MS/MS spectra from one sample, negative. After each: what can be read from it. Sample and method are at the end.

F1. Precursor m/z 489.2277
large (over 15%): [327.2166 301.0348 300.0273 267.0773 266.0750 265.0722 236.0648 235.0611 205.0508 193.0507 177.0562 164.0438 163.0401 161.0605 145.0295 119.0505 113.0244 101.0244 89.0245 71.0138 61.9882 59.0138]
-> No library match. Formula: undetermined. Small ions: 113.0244 C5H5O3-, 101.0244 C4H5O3-, 89.0245 C3H5O3-, 71.0138 C3H3O2-, 59.0138 C2H3O2-. Possible markers: 113.0244 (hexuronic acid or hexose fragment), 89.0245 (lactate). Collision energy 27.5.

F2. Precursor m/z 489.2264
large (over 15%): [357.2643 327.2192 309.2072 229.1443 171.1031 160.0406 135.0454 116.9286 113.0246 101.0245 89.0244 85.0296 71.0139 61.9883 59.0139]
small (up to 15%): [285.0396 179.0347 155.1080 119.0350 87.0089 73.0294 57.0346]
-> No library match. Ranked ion formulas (unconfirmed): C22H37N2O8S-, score 0.08. Small ions: 171.1031 C9H15O3-, 155.1080 C9H15O2-, 113.0246 C5H5O3-, 101.0245 C4H5O3-, 89.0244 C3H5O3-, 87.0089 C3H3O3-, 85.0296 C4H5O2-, 73.0294 C3H5O2-, 71.0139 C3H3O2-, 59.0139 C2H3O2-, 57.0346 C3H5O-. Possible markers: 113.0246 (hexuronic acid or hexose fragment), 89.0244 (lactate). Collision energy 27.5.

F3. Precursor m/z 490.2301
large (over 15%): [447.2245 [C21H35O10- (loss of HNCO)] 359.2809 149.0457 [C5H9O5-] 113.0250 [C5H5O3-] 101.0246 [C4H5O3-] 99.0091 [C4H3O3-] 89.0245 [C3H5O3-] 73.0296 [C3H5O2-] 71.0139 [C3H3O2-] 61.9884 59.0139 [C2H3O2-]]
small (up to 15%): [293.0876 [C11H17O9- (loss of C11H19NO2)] 236.0437 191.0568 [C7H11O6-] 179.0557 [C6H11O6-] 161.0468 135.0453 [C8H7O2-] 131.0353 [C5H7O4-] 119.0352 [C4H7O4-] 87.0088 [C3H3O3-] 85.0296 [C4H5O2-]]
-> Tentative composition C22H36NO11-. Collision energy 27.5.

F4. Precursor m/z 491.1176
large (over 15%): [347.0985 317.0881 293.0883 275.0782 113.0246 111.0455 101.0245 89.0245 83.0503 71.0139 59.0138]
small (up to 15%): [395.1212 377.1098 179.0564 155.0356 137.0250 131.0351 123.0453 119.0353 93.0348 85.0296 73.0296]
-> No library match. Ranked ion formulas (unconfirmed): C16H28O15P-, score 0.55; C23H23O12-, score 0.16. Assuming C16H28O15P-: peaks explained: 395.1212 C15H23O12-, 377.1098 C15H21O11-, 347.0985 C14H19O10-, 317.0881 C13H17O9-, 293.0883 C11H17O9-, 275.0782 C11H15O8-, 179.0564 C6H11O6-, 155.0356 C7H7O4-, 137.0250 C7H5O3-, 131.0351 C5H7O4-, 123.0453 C7H7O2-, 119.0353 C4H7O4-, 113.0246 C5H5O3-, 111.0455 C6H7O2-, 101.0245 C4H5O3-, 93.0348 C6H5O-, 89.0245 C3H5O3-, 85.0296 C4H5O2-, 83.0503 C5H7O-, 73.0296 C3H5O2-, 71.0139 C3H3O2-, 59.0138 C2H3O2-. Collision energy 27.5.

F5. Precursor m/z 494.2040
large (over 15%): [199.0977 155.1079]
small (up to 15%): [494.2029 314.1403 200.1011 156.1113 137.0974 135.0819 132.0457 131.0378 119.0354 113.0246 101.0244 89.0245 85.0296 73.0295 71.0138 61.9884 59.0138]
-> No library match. Ranked ion formulas (unconfirmed): C24H32NO10-, score 0.78. Top candidate: [M-H]- of C24H33NO10. Assuming C24H32NO10-: assigned ions: 314.1403 C18H20NO4-, 199.0977 C10H15O4-, 155.1079 C9H15O2-, 137.0974 C9H13O-, 132.0457 C8H6NO-, 89.0245 C3H5O3-, 71.0138 C3H3O2-, 59.0138 C2H3O2-. Collision energy 27.5.

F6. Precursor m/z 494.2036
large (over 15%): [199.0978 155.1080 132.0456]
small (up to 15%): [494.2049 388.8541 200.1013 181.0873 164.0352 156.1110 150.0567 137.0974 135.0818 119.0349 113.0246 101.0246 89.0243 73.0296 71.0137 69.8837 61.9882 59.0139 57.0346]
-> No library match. Ranked ion formulas (unconfirmed): C24H32NO10-, score 0.85. Top candidate: [M-H]- of C24H33NO10. Assuming C24H32NO10-: fragment formulas: 199.0978 C10H15O4-, 181.0873 C10H13O3-, 155.1080 C9H15O2-, 137.0974 C9H13O-, 132.0456 C8H6NO-, 71.0137 C3H3O2-, 59.0139 C2H3O2-. Collision energy 27.5.

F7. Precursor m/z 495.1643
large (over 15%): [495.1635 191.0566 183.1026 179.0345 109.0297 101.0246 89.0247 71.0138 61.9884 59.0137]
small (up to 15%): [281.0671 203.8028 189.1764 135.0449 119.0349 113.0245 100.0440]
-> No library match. Formula: undetermined. Small ions: 113.0245 C5H5O3-, 109.0297 C6H5O2-, 101.0246 C4H5O3-, 89.0247 C3H5O3-, 71.0138 C3H3O2-, 59.0137 C2H3O2-. Possible markers: 89.0247 (lactate). Collision energy 27.5.

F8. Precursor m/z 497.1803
large (over 15%): [497.1825 [precursor] 329.0648 [C11H18ClO9- (loss of C10H16O2)] 293.0881 [C11H17O9-] 149.0457 [C5H9O5-] 127.0514 125.0248 [C6H5O3-] 101.0247 [C4H5O3-] 99.0089 [C4H3O3-] 89.0246 [C3H5O3-] 71.0139 [C3H3O2-] 59.0138 [C2H3O2-]]
small (up to 15%): [251.1775 [C13H28ClO2-] 233.0673 [C9H13O7-] 191.0564 [C7H11O6-] 167.1084 [C10H15O2-] 156.1395 145.0619 145.0297 [C9H5O2-] 131.0351 [C5H7O4-] 128.0356 113.0246 [C5H5O3-] 69.8973]
-> C21H34ClO11-; most likely C21H34O11 as [M+Cl]-. No structure assigned. Collision energy 27.5.

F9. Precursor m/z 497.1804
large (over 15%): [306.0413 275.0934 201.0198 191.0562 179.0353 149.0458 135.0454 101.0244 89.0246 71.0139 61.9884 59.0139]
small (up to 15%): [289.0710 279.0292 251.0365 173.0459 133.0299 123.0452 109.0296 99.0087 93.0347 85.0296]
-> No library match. Ranked ion formulas (unconfirmed): C19H33N2O11S-, score 0.12. Small ions: 123.0452 C7H7O2-, 109.0296 C6H5O2-, 101.0244 C4H5O3-, 99.0087 C4H3O3-, 93.0347 C6H5O-, 89.0246 C3H5O3-, 85.0296 C4H5O2-, 71.0139 C3H3O2-, 59.0139 C2H3O2-. Possible markers: 89.0246 (lactate). Collision energy 27.5.

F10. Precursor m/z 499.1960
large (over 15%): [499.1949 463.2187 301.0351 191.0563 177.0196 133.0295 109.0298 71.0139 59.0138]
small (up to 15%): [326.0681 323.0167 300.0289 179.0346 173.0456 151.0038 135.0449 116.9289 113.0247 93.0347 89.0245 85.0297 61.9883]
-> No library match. Formula: undetermined. Losses from the precursor: HCl to 463.2187. Small ions: 113.0247 C5H5O3-, 109.0298 C6H5O2-, 93.0347 C6H5O-, 89.0245 C3H5O3-, 85.0297 C4H5O2-, 71.0139 C3H3O2-, 59.0138 C2H3O2-. Possible markers: 89.0245 (lactate). Collision energy 27.5.

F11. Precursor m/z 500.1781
large (over 15%): [132.0457 [C8H6NO-]]
small (up to 15%): [191.0563 133.0490 101.0246 85.0294 71.0139 59.0139]
-> Tentative composition C22H30NO12-. Collision energy 27.5.

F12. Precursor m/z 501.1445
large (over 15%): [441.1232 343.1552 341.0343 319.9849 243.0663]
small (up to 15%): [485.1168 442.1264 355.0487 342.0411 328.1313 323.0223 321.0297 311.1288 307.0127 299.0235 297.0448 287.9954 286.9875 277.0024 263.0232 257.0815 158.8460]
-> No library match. Ranked ion formulas (unconfirmed): C22H29O11S-, score 0.35. Losses from the precursor: C2H4O2 to 441.1232. Collision energy 27.5.

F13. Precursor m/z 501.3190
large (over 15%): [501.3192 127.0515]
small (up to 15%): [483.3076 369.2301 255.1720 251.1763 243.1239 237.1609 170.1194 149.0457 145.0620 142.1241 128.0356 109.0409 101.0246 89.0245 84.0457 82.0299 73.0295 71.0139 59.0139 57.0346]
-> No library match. Formula: undetermined. Losses from the precursor: H2O to 483.3076. Small ions: 170.1194 C9H16NO2-, 145.0620 C5H9N2O3-, 142.1241 C8H16NO-, 128.0356 C5H6NO3-, 127.0515 C5H7N2O2-, 109.0409 C5H5N2O-, 101.0246 C4H5O3-, 89.0245 C3H5O3-, 84.0457 C4H6NO-, 82.0299 C4H4NO-, 73.0295 C3H5O2-, 71.0139 C3H3O2-, 59.0139 C2H3O2-, 57.0346 C3H5O-. Possible markers: 89.0245 (lactate). Collision energy 27.5.

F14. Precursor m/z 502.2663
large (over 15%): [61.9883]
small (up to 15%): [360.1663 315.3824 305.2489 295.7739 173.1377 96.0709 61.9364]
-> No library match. Ranked ion formulas (unconfirmed): C24H40NO10-, score 0.79. Collision energy 27.5.

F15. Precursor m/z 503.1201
large (over 15%): [503.1198 [precursor] 488.0964 [C23H20O12-•] 283.0250 255.0300]
small (up to 15%): [313.0361 299.0562 [C16H11O6-] 298.0482 [C16H10O6-•] 297.0404 [C16H9O6-] 285.0397 284.0316 269.0461 [C15H9O5-] 268.0378 256.0331 71.0139 69.9361 61.9883 59.0139]
-> [M-H]- of C24H24O12; a weak lead is Rhamnocitrin 3-(6''-acetylglucoside), COc1cc(O)c2c(=O)c(OC3OC(COC(C)=O)C(O)C(O)C3O)c(-c3ccc(O)cc3)oc2c1 or something close to it. Class: Flavonoids. Collision energy 27.5.
Possible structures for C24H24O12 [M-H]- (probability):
- Rhamnocitrin 3-(6''-acetylglucoside), COc1cc(O)c2c(=O)c(OC3OC(COC(C)=O)C(O)C(O)C3O)c(-c3ccc(O)cc3)oc2c1: 5%
- COc1ccc(-c2oc3cc(O)cc(O)c3c(=O)c2OC2OC(COC(C)=O)C(O)C(O)C2O)cc1 (in silico): 5%
- COc1ccc(-c2oc3cc(OC4OC(COC(C)=O)C(O)C(O)C4O)cc(O)c3c(=O)c2O)cc1: 4%
- not listed: 86%

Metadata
Organism listed for the study: Clematis chinensis
MS platform: Q Exactive
Title: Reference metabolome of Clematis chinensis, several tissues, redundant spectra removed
